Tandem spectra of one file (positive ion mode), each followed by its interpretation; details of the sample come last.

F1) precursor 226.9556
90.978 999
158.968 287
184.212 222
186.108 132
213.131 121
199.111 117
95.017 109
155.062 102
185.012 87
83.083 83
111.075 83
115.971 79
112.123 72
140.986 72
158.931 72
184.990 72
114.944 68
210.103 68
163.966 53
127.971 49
Likely inorganic or metal-containing ion. This scan alone may not settle the call. Confidence 0.66. Eluted at 9.9 min.

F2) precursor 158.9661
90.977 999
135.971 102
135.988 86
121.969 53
Likely inorganic or metal-containing ion. This scan alone may not settle the call. Confidence 0.62. Eluted at 9.9 min.

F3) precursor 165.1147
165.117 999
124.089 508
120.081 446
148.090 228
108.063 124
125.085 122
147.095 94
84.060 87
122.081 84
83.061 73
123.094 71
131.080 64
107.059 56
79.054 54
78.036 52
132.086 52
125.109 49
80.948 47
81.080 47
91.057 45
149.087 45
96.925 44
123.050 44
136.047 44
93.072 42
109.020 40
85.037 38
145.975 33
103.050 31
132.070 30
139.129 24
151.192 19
By mass alone: 120.081 C8H10N+, 83.061 C4H7N2+. No formula scored well. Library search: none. Eluted at 9.9 min.

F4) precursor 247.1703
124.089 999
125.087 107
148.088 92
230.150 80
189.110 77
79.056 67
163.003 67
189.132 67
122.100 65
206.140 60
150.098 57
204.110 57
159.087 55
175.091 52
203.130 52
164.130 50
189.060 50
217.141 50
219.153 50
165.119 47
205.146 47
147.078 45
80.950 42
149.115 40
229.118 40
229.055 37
Best ion formula, uncertain: C16H23O2+. Eluted at 10.0 min.

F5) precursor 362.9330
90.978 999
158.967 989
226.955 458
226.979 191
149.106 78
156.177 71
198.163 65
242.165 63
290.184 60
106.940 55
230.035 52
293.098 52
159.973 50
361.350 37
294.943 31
Probably not a sample metabolite as such: salt cluster ion, C2H9O10SNa6+. Confidence 0.97. Eluted at 10.0 min.

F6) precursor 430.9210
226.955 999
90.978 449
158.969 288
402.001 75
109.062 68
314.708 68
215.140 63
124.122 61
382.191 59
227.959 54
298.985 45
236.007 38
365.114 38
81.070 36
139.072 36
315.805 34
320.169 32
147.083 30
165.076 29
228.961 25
Likely inorganic or metal-containing ion. Confidence 0.80. Eluted at 10.0 min.

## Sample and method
Study organism: Homo sapiens
Mass spectrometer: maXis
Preparation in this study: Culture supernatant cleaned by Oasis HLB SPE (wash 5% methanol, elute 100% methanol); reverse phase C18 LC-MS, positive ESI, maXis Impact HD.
This injection: medium: tryptic soy broth; material: culture supernatant; extract: SPE, 100% methanol elution; setting: anaerobic; method: C18 reverse phase, positive ESI, maXis Impact HD; strain: Bifidobacterium sp. MSTE12
Study: HMP cultures full set
Keywords: bacteria, cultures, gut
Repository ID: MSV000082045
